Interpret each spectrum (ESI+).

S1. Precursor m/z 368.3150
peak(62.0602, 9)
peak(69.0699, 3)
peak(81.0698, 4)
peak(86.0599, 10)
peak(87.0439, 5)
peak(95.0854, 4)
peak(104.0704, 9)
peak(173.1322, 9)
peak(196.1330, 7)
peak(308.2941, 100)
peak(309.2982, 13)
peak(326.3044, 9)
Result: Tentatively 2-[[(Z)-octadec-9-enoyl]amino]ethyl acetate, CCCCCCCCC=CCCCCCCCC(=O)NCCOC(C)=O or a related isomer (C22H41NO3, [M+H]+). tR 506 s.
Fragment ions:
326.3044 C20H40NO2+ (C2H2O lost)
308.2941 C20H38NO+ (C2H4O2 lost)
196.1330 C11H18NO2+
173.1322 C13H17+
104.0704 C4H10NO2+
87.0439 C4H7O2+
86.0599 C4H8NO+
81.0698 C6H9+
62.0602 C2H8NO+
Candidates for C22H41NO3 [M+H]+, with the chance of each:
2-[[(Z)-octadec-9-enoyl]amino]ethyl acetate, CCCCCCCCC=CCCCCCCCC(=O)NCCOC(C)=O 0.61
none of these 0.39

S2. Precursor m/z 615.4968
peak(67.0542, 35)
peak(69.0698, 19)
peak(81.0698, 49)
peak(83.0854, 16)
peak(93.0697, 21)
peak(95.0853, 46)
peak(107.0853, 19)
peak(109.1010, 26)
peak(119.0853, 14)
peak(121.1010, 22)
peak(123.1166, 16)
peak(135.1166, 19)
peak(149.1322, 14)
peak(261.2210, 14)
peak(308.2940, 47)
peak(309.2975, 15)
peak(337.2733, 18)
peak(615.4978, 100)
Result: C39H67O5+; most likely C39H66O5 as [M+H]+. No structure assigned. Class: Glycerolipids. tR 506 s.
Fragment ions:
615.4978 C39H67O5+ precursor
337.2733 C21H37O3+
261.2210 C18H29O+
149.1322 C11H17+
135.1166 C10H15+
123.1166 C9H15+
119.0853 C9H11+
109.1010 C8H13+
107.0853 C8H11+
95.0853 C7H11+
93.0697 C7H9+
83.0854 C6H11+
81.0698 C6H9+
69.0698 C5H9+
67.0542 C5H7+

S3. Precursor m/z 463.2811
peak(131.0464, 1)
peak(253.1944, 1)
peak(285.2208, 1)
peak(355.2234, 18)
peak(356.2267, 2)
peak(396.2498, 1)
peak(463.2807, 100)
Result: C28H40NaO4+; most likely C28H40O4 as [M+Na]+. No structure assigned. tR 507 s.
Fragment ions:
463.2807 C28H40NaO4+ precursor
355.2234 C21H32NaO3+
285.2208 C20H29O+
253.1944 C19H25+
131.0464 C7H8NaO+
Candidates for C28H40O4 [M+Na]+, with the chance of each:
Jiangxienone, CC(C)C(C)C=CC(C)C1CCC2C(=CC(=O)OC3(C)CCC=CC3=O)C(=O)CCC21C 0.48
none of these 0.52

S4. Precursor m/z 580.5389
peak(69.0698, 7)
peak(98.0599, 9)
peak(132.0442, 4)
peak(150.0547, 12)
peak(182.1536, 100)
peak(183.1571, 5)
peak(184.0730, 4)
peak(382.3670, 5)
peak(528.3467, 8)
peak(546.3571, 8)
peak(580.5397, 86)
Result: Candidate ion formulas, none certain: C35H70N3O3+, score 0.75. If right, neutral C35H69N3O3, [M+H]+. If C35H70N3O3+: assigned ions: 382.3670 C24H48NO2+, 182.1536 C11H20NO+, 150.0547 C8H8NO2+, 132.0442 C8H6NO+, 98.0599 C5H8NO+, 69.0698 C5H9+. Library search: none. tR 508 s.

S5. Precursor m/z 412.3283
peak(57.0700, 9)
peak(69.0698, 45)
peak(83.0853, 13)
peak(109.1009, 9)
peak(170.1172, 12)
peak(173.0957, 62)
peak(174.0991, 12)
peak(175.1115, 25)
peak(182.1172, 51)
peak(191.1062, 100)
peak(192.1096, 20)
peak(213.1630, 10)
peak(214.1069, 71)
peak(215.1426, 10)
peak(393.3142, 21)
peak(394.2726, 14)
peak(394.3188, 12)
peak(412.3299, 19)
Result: C28H43O2+; most likely C28H42O2 as [M+H]+. No structure assigned. What was isolated is the M+1 isotope of that ion. tR 508 s.

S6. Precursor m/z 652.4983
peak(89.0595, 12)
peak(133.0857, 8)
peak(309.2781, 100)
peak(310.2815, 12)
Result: Tentatively CCCCCCCCC=CCCCCCCCC(=O)OCCOCCOCCOCCOCCOCCOCCOCCO or a related isomer (C34H66O10, [M+NH4]+). Class: Fatty Acyls. tR 508 s.
Fragment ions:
309.2781 C20H37O2+
Candidates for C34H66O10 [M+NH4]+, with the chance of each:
CCCCCCCCC=CCCCCCCCC(=O)OCCOCCOCCOCCOCCOCCOCCOCCO 0.59
none of these 0.41

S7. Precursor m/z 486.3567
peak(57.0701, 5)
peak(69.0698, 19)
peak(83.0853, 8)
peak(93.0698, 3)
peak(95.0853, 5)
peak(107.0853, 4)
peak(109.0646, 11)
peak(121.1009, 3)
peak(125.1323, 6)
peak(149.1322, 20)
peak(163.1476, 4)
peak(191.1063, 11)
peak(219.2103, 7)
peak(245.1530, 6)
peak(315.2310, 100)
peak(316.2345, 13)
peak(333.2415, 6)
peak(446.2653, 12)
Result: Tentative composition C30H48NO4+. This ion alone may not settle the call. tR 508 s.
Fragment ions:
333.2415 C21H33O3+
315.2310 C21H31O2+
245.1530 C16H21O2+
219.2103 C16H27+
191.1063 C12H15O2+
149.1322 C11H17+
125.1323 C9H17+
109.0646 C7H9O+
107.0853 C8H11+
95.0853 C7H11+
83.0853 C6H11+
69.0698 C5H9+
57.0701 C4H9+

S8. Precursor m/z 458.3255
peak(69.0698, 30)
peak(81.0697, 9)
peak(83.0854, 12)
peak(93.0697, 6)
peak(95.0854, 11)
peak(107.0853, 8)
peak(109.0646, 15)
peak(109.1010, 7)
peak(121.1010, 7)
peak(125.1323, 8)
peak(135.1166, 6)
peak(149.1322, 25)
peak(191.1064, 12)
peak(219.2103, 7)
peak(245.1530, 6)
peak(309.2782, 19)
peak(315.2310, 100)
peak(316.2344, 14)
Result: [M+NH4]+ of C28H40O4; best candidate, uncertain: Jiangxienone, CC(C)C(C)C=CC(C)C1CCC2C(=CC(=O)OC3(C)CCC=CC3=O)C(=O)CCC21C. tR 509 s.
Fragment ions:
315.2310 C21H31O2+
309.2782 C20H37O2+
245.1530 C16H21O2+
219.2103 C16H27+
191.1064 C12H15O2+
149.1322 C11H17+
135.1166 C10H15+
125.1323 C9H17+
109.1010 C8H13+
109.0646 C7H9O+
107.0853 C8H11+
95.0854 C7H11+
93.0697 C7H9+
83.0854 C6H11+
81.0697 C6H9+
69.0698 C5H9+
Candidates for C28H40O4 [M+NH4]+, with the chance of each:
Jiangxienone, CC(C)C(C)C=CC(C)C1CCC2C(=CC(=O)OC3(C)CCC=CC3=O)C(=O)CCC21C 0.59
none of these 0.41

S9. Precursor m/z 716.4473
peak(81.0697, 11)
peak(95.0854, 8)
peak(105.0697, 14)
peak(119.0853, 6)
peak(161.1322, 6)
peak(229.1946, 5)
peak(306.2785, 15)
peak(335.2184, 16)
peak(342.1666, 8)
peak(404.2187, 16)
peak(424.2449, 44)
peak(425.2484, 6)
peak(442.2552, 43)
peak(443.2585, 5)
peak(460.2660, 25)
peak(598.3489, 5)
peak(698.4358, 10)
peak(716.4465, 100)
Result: Neutral losses: H2O to 698.4358. Small ions: 161.1322 C12H17+, 119.0853 C9H11+, 105.0697 C8H9+, 95.0854 C7H11+, 81.0697 C6H9+. No formula scored well. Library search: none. tR 509 s.

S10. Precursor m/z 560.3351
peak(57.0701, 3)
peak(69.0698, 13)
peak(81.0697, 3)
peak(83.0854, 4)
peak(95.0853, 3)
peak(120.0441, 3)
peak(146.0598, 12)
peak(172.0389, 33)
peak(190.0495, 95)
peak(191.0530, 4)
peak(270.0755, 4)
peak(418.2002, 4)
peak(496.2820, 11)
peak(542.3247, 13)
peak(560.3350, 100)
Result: Tentative composition C35H46NO5+. This ion alone may not settle the call. tR 509 s.
Fragment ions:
560.3350 C35H46NO5+ precursor
542.3247 C35H44NO4+ (H2O lost)
190.0495 C10H8NO3+
172.0389 C10H6NO2+
146.0598 C9H8NO+
83.0854 C6H11+
69.0698 C5H9+

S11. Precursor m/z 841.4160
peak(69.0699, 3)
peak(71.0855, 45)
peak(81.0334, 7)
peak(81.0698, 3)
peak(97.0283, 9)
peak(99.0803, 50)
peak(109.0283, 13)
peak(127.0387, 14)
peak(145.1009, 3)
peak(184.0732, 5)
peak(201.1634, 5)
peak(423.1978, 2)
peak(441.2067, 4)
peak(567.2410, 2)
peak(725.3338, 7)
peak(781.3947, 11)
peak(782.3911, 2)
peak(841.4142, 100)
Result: Tentative composition C40H66NaO17+. tR 510 s.
Fragment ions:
841.4142 C40H66NaO17+ precursor
781.3947 C38H62NaO15+ (C2H4O2 lost)
725.3338 C34H54NaO15+
441.2067 C29H29O4+
423.1978 C20H32NaO8+
201.1634 C15H21+
184.0732 C9H12O4+•
145.1009 C11H13+
127.0387 C6H7O3+
109.0283 C6H5O2+
99.0803 C6H11O+
97.0283 C5H5O2+
81.0698 C6H9+
81.0334 C5H5O+
71.0855 C5H11+
69.0699 C5H9+

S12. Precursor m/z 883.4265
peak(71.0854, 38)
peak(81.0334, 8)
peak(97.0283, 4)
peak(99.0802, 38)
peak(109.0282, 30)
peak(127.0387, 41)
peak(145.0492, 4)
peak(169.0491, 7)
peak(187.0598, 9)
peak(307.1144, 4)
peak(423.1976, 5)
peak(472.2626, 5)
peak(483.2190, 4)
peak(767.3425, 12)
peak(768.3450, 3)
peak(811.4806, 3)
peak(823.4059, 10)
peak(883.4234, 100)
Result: C42H68NaO18+; most likely C42H68O18 as [M+Na]+. No structure assigned. tR 510 s.
Fragment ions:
883.4234 C42H68NaO18+ precursor
823.4059 C40H64NaO16+ (C2H4O2 lost)
767.3425 C36H56NaO16+
483.2190 C22H36NaO10+
423.1976 C20H32NaO8+
307.1144 C14H20NaO6+
187.0598 C8H11O5+
169.0491 C8H9O4+
145.0492 C6H9O4+
127.0387 C6H7O3+
109.0282 C6H5O2+
99.0802 C6H11O+
97.0283 C5H5O2+
81.0334 C5H5O+
71.0854 C5H11+

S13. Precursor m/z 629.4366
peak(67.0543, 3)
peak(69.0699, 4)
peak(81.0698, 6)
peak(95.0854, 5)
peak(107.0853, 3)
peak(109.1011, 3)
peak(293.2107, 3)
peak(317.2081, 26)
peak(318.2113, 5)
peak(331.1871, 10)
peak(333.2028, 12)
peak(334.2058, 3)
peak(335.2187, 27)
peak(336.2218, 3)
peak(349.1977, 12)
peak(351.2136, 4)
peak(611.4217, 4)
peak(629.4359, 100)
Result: Tentative composition C36H62NaO7+. tR 511 s.
Fragment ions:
629.4359 C36H62NaO7+ precursor
351.2136 C18H32NaO5+
349.1977 C18H30NaO5+
335.2187 C18H32NaO4+
333.2028 C18H30NaO4+
331.1871 C18H28NaO4+
317.2081 C18H30NaO3+
293.2107 C18H29O3+
109.1011 C8H13+
107.0853 C8H11+
95.0854 C7H11+
81.0698 C6H9+
69.0699 C5H9+
67.0543 C5H7+

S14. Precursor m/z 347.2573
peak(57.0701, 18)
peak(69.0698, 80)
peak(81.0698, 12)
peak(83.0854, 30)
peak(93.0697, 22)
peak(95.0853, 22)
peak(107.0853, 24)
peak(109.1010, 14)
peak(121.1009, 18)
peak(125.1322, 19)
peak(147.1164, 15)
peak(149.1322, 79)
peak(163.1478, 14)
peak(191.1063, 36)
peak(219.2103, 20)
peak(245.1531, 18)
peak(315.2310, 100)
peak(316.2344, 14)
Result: C22H35O3+; most likely C22H34O3 as [M+H]+. No structure assigned. tR 511 s.
Fragment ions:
315.2310 C21H31O2+ (CH4O lost)
245.1531 C16H21O2+
219.2103 C16H27+
191.1063 C12H15O2+
163.1478 C12H19+
149.1322 C11H17+
147.1164 C11H15+
125.1322 C9H17+
109.1010 C8H13+
107.0853 C8H11+
95.0853 C7H11+
93.0697 C7H9+
83.0854 C6H11+
81.0698 C6H9+
69.0698 C5H9+
57.0701 C4H9+
Candidates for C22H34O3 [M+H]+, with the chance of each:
Volemolide, COC12CCC3(C)C(CCC3C(C)C=CC(C)C(C)C)C1=CC(=O)O2 0.43
COC(=O)C1=CC(=O)CCC2(C)C1CCC2C(C)C=CC(C)C(C)C 0.06
Demethylincisterol A5, CC(=CC(C)C1CCC2C3=CC(=O)OC3(O)CCC21C)C(C)C(C)C 0.04
none of these 0.47

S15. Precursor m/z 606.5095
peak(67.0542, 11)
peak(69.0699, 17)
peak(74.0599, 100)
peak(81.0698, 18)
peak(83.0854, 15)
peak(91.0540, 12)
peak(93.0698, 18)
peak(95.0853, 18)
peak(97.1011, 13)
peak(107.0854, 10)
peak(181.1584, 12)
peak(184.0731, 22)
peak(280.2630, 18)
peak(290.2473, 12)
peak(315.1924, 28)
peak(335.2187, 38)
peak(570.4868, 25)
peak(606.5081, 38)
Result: Tentative composition C37H68NO5+. This scan alone may not settle the call. tR 511 s.
Fragment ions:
606.5081 C37H68NO5+ precursor
570.4868 C37H64NO3+ (2 H2O lost)
290.2473 C19H32NO+
280.2630 C18H34NO+
184.0731 C9H12O4+•
181.1584 C12H21O+
107.0854 C8H11+
97.1011 C7H13+
95.0853 C7H11+
93.0698 C7H9+
91.0540 C7H7+
83.0854 C6H11+
81.0698 C6H9+
74.0599 C3H8NO+
69.0699 C5H9+
67.0542 C5H7+

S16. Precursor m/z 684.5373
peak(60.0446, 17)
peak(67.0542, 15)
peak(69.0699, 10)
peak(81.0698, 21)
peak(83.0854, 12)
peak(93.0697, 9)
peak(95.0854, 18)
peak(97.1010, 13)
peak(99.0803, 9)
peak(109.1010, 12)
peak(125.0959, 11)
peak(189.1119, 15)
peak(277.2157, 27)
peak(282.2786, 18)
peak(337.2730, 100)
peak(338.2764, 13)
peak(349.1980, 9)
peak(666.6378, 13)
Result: Tentative composition C39H74NO8+. This scan alone may not settle the call. tR 512 s.
Fragment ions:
337.2730 C21H37O3+
282.2786 C18H36NO+
277.2157 C18H29O2+
189.1119 C9H17O4+
125.0959 C8H13O+
109.1010 C8H13+
99.0803 C6H11O+
97.1010 C7H13+
95.0854 C7H11+
93.0697 C7H9+
83.0854 C6H11+
81.0698 C6H9+
69.0699 C5H9+
67.0542 C5H7+
60.0446 C2H6NO+

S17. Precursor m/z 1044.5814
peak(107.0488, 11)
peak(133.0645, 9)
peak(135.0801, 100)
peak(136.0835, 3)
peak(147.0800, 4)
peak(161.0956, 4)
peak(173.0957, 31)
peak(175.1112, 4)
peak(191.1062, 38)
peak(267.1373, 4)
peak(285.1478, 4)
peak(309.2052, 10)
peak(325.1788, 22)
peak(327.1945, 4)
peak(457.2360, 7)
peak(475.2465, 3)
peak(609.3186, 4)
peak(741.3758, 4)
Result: C63H82NO12+; most likely C63H78O12 as [M+NH4]+. No structure assigned. tR 513 s.
Fragment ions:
609.3186 C39H45O6+
457.2360 C30H33O4+
325.1788 C21H25O3+
309.2052 C18H29O4+
285.1478 C18H21O3+
191.1062 C12H15O2+
173.0957 C12H13O+
147.0800 C10H11O+
135.0801 C9H11O+
133.0645 C9H9O+
107.0488 C7H7O+

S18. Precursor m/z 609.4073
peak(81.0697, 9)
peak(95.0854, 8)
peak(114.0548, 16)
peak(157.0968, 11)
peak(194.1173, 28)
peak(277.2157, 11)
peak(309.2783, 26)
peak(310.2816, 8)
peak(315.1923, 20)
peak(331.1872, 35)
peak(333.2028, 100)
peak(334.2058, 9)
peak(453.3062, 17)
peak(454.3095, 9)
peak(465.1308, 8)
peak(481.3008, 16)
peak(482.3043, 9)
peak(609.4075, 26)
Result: Small ions: 157.0968 C7H13N2O2+, 114.0548 C5H8NO2+, 95.0854 C7H11+, 81.0697 C6H9+. No formula scored well. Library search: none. tR 514 s.

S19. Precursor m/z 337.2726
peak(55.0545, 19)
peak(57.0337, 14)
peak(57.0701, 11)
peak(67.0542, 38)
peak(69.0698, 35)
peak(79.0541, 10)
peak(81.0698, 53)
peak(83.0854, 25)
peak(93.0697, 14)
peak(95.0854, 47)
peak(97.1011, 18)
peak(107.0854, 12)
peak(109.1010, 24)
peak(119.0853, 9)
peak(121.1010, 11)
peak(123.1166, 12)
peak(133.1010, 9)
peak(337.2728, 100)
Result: Likely the lipid MG 18:2 (C21H38O4, [M+H-H2O]+). tR 514 s.
Fragment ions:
337.2728 C21H37O3+ precursor
133.1010 C10H13+
123.1166 C9H15+
119.0853 C9H11+
109.1010 C8H13+
107.0854 C8H11+
97.1011 C7H13+
95.0854 C7H11+
93.0697 C7H9+
83.0854 C6H11+
81.0698 C6H9+
79.0541 C6H7+
69.0698 C5H9+
67.0542 C5H7+
57.0701 C4H9+
57.0337 C3H5O+
55.0545 C4H7+

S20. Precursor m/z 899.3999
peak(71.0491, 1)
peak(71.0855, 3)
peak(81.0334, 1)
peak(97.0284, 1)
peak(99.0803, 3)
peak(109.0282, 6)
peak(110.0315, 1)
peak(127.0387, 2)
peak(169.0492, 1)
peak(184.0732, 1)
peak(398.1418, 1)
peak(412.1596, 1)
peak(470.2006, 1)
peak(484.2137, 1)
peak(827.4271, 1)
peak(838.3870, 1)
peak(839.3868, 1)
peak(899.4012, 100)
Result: Tentative composition C42H68KO18+. This ion alone may not settle the call. tR 514 s.
Fragment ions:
899.4012 C42H68KO18+ precursor
184.0732 C9H12O4+•
169.0492 C8H9O4+
127.0387 C6H7O3+
109.0282 C6H5O2+
99.0803 C6H11O+
97.0284 C5H5O2+
81.0334 C5H5O+
71.0855 C5H11+
71.0491 C4H7O+

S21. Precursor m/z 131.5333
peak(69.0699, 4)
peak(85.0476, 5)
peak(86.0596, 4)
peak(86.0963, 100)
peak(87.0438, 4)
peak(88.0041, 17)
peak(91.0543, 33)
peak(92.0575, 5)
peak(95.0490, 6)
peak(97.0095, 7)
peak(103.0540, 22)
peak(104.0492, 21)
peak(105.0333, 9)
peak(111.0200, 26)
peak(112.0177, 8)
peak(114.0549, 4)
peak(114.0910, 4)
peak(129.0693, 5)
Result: No formula scored well. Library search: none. tR 515 s.

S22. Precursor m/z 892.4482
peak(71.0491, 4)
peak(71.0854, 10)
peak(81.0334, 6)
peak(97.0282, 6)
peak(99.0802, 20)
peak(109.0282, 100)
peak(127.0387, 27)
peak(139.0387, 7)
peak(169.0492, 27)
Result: Tentative composition C42H70NO19+. tR 515 s.
Fragment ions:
169.0492 C8H9O4+
139.0387 C7H7O3+
127.0387 C6H7O3+
109.0282 C6H5O2+
99.0802 C6H11O+
97.0282 C5H5O2+
81.0334 C5H5O+
71.0854 C5H11+
71.0491 C4H7O+

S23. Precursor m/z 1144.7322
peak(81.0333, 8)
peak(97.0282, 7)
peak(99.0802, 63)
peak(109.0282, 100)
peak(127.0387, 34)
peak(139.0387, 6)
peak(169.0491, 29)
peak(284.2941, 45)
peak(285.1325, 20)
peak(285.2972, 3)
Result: Small ions: 169.0491 C8H9O4+, 139.0387 C7H7O3+, 127.0387 C6H7O3+, 109.0282 C6H5O2+, 99.0802 C6H11O+, 97.0282 C5H5O2+, 81.0333 C5H5O+. No formula scored well. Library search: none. tR 515 s.

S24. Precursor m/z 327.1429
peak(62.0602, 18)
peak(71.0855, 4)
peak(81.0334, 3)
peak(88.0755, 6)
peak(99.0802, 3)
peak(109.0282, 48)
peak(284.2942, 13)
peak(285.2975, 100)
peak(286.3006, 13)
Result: Ion formula C16H23O7+; adduct and structure open. This scan alone may not settle the call. Much of the strong signal is not assigned to this ion. tR 516 s.

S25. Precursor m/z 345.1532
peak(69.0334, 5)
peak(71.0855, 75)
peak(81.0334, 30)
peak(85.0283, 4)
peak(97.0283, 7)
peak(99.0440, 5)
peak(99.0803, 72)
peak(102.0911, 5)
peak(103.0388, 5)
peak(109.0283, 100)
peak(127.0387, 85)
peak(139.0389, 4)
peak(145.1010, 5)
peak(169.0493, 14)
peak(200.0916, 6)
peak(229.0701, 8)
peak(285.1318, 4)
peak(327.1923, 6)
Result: Tentative composition C16H25O8+. tR 516 s.
Fragment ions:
285.1318 C14H21O6+ (C2H4O2 lost)
229.0701 C10H13O6+
169.0493 C8H9O4+
145.1010 C11H13+
139.0389 C7H7O3+
127.0387 C6H7O3+
109.0283 C6H5O2+
103.0388 C4H7O3+
99.0803 C6H11O+
99.0440 C5H7O2+
97.0283 C5H5O2+
85.0283 C4H5O2+
81.0334 C5H5O+
71.0855 C5H11+
69.0334 C4H5O+

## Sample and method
Source: Alternaria
MS platform: Q Exactive
Run details: method: C18 reverse phase, positive ESI, Q Exactive; time: 3 weeks; extract: ethyl acetate; material: fungal culture extract
Dataset: Chemical and Genetic Fungal Diversity
MassIVE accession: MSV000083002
